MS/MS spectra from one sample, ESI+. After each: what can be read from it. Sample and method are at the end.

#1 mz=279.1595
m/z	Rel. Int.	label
149.0236	100	C8H5O3+
Annotation: Tentatively Dibutyl phthalate, CCCCOC(=O)c1ccccc1C(=O)OCCCC or a related isomer (C16H22O4, [M+H]+). Confidence 0.61. Retention 101 s. Collision energy 30.
Structure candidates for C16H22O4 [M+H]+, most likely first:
- Dibutyl phthalate, CCCCOC(=O)c1ccccc1C(=O)OCCCC (0.41)
- Diisobutyl phthalate, CC(C)COC(=O)c1ccccc1C(=O)OCC(C)C (0.05)
- Octyl hydrogen phthalate, CCCCCCCCOC(=O)c1ccccc1C(=O)O (0.05)
- not listed (0.49)

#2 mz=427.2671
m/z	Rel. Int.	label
96.0183	12
97.0262	15	C3H6NaO2+
113.0210	13	C3H6NaO3+
156.0395	62
169.0474	100	C6H10NaO4+
188.0295	10
225.1097	11	C10H18NaO4+
239.1265	13	C11H20NaO4+
267.1571	12	C13H24NaO4+
269.1364	12	C12H22NaO5+
282.1807	13
297.1689	19
311.1845	33
317.1797	15
Annotation: Best ion formula, uncertain: C21H40NaO7+. Confidence 0.55. Retention 101 s. Collision energy 30.

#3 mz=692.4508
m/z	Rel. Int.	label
86.0965	8	C5H12N+
125.0000	3
184.0735	100	C5H15NO4P+
692.4507	8	C35H67NO10P+ (precursor)
Annotation: Best ion formula, uncertain: C35H67NO10P+. Retention 103 s. Collision energy 30.

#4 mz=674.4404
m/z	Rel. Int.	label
86.0966	9	C5H12N+
125.0000	5	C2H6O4P+
184.0736	100	C5H15NO4P+
674.4401	8	C35H65NO9P+ (precursor)
Annotation: Best ion formula, uncertain: C35H65NO9P+. Likely class: Glycerophospholipids. Confidence 0.90. Retention 108 s. Collision energy 30.

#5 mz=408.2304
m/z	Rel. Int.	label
217.8512	4
251.0470	100	C12H12O4P+
Annotation: [M+NH4]+ of C22H31O4P; probably Isodecyl diphenyl phosphate, CC(C)CCCCCCCOP(=O)(Oc1ccccc1)Oc1ccccc1 or a near isomer. Likely class: Organic phosphoric acids and derivatives. Confidence 0.72. Retention 111 s. Collision energy 30.
Structure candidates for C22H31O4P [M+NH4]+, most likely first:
- Isodecyl diphenyl phosphate, CC(C)CCCCCCCOP(=O)(Oc1ccccc1)Oc1ccccc1 (0.23)
- not listed (0.77)

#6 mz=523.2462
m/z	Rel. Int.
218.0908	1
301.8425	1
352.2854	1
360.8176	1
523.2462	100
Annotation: The ion is C29H40KO6+. This ion alone may not settle the call. Retention 113 s. Collision energy 30.

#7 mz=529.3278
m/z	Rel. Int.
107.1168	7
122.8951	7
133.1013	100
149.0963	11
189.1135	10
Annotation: Fragments with one fitting formula: 149.0963 C10H13O+, 133.1013 C10H13+. Retention 114 s. Collision energy 30.

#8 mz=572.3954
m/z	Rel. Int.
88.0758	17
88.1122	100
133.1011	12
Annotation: Fragments with one fitting formula: 133.1011 C10H13+, 88.1122 C5H14N+, 88.0758 C4H10NO+. Candidate ion formulas, none certain: C34H54NO6+ (86% of fragment height). Retention 114 s. Collision energy 30.

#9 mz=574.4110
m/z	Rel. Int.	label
109.1011	17	C8H13+
123.1169	22	C9H15+
151.1123	21	C10H15O+
187.1489	6	C14H19+
219.1714	8
225.1637	7	C17H21+
227.1793	100	C17H23+
253.1950	8	C19H25+
267.2110	8	C20H27+
295.2053	6	C21H27O+
401.3222	53
419.3305	52
461.3429	8	C32H45O2+
479.3467	9
Annotation: Likely formula C34H52O6 ([M+NH4]+, ion C34H56NO6+). Confidence 0.89. Retention 117 s. Collision energy 30.

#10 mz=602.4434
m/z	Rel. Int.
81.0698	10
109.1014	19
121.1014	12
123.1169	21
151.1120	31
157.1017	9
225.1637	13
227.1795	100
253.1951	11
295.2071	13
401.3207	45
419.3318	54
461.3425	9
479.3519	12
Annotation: Fragments with one fitting formula: 157.1017 C12H13+, 151.1120 C10H15O+, 123.1169 C9H15+, 121.1014 C9H13+, 109.1014 C8H13+, 81.0698 C6H9+. Retention 117 s. Collision energy 30.

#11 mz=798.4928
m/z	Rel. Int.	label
86.0965	8	C5H12N+
125.0000	4
184.0735	100	C5H15NO4P+
798.4923	19	C42H73NO11P+ (precursor)
Annotation: Best ion formula, uncertain: C42H73NO11P+. Confidence 0.70. Retention 119 s. Collision energy 30.

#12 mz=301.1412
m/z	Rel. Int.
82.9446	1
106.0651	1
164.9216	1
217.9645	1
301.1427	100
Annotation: The ion is C16H22NaO4+. A better scan would help confirm this. Retention 121 s. Collision energy 30.

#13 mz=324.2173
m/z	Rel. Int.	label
139.1315	3
149.0235	100	C8H5O3+
205.0866	18
212.6863	6
212.7108	25
Annotation: Best ion formula, uncertain: C18H30NO4+. Confidence 0.88. Retention 127 s. Collision energy 30.

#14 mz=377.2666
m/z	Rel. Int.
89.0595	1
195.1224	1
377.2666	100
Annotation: The ion is C21H38NaO4+. This ion alone may not settle the call. Retention 129 s. Collision energy 30.

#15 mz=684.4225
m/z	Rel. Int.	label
81.0698	4	C6H9+
83.0855	4
95.0854	4	C7H11+
120.9663	38
149.1324	5	C11H17+
164.0085	43	C2H8NNaO4P+
241.1801	3
361.1381	4	C14H27NaO7P+
521.4208	9	C32H57O5+
543.4026	100	C32H56NaO5+
561.4142	7	C32H58NaO6+
641.3788	41	C32H59NaO9P+
684.4218	72	C34H64NNaO9P+ (precursor)
Annotation: Best ion formula, uncertain: C34H64NNaO9P+. Retention 129 s. Collision energy 30.

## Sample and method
Species: Arabidopsis thaliana
Instrument: Thermo Q Exactive HF hybrid Orbitrap
Run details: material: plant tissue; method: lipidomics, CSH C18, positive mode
Title: Arabidopsis Nit1 knockout metabolomics
